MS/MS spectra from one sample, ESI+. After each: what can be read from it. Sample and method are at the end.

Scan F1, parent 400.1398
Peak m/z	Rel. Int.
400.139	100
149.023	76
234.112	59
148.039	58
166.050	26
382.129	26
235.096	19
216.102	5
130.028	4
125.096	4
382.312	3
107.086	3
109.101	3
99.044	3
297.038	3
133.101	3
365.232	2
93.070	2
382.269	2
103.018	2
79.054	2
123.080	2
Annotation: C21H22NO7+; most likely C21H21NO7 as [M+H]+. No structure assigned. tR 4.4 min.
Assigned peaks: 400.139 C21H22NO7+ precursor; 382.129 C21H20NO6+ (H2O lost); 235.096 C13H15O4+ (C8H7NO3 lost); 234.112 C13H16NO3+ (C8H6O4 lost); 216.102 C13H14NO2+ (C8H8O5 lost); 166.050 C8H8NO3+; 149.023 C8H5O3+; 148.039 C8H6NO2+

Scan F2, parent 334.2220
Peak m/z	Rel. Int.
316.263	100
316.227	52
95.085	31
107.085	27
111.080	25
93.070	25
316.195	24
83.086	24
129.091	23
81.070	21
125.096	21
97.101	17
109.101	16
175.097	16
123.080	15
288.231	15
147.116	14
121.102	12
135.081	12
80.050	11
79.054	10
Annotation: Ion formula probably C16H32NO6+. This ion alone may not settle the call. tR 4.5 min.
Assigned peaks: 175.097 C8H15O4+ (C8H17NO2 lost); 147.116 C11H15+ (C5H17NO6 lost); 129.091 C7H13O2+; 111.080 C7H11O+; 109.101 C8H13+; 107.085 C8H11+; 97.101 C7H13+; 95.085 C7H11+; 93.070 C7H9+; 83.086 C6H11+; 81.070 C6H9+; 80.050 C5H6N+; 79.054 C6H7+

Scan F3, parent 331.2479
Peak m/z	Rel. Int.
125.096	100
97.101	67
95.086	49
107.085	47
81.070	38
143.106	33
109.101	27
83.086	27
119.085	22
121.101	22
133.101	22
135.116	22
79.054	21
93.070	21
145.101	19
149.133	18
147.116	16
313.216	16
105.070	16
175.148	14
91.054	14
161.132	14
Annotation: Ion formula probably C18H35O5+. This scan alone may not settle the call. tR 5.6 min.
Assigned peaks: 175.148 C13H19+ (C5H16O5 lost); 161.132 C12H17+ (C6H18O5 lost); 149.133 C11H17+ (C7H18O5 lost); 147.116 C11H15+ (C7H20O5 lost); 145.101 C11H13+ (C7H22O5 lost); 143.106 C8H15O2+ (C10H20O3 lost); 135.116 C10H15+ (C8H20O5 lost); 119.085 C9H11+; 109.101 C8H13+; 107.085 C8H11+; 105.070 C8H9+; 97.101 C7H13+; 95.086 C7H11+; 93.070 C7H9+; 91.054 C7H7+; 83.086 C6H11+; 81.070 C6H9+; 79.054 C6H7+
Chance of each structure for C18H36O6 [M+H-H2O]+: [3-(2,3-dihydroxypropoxy)-2-hydroxypropyl] dodecanoate, CCCCCCCCCCCC(=O)OCC(O)COCC(O)CO: 0.12; something else: 0.88

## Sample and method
Study organism: Homo sapiens
MS platform: Q Exactive
Study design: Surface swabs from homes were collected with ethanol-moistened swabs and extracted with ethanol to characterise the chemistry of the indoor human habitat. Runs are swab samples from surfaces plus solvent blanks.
Material: surface swab
Setting: house
Extract: ethanol
Study: Homechem LCMS data
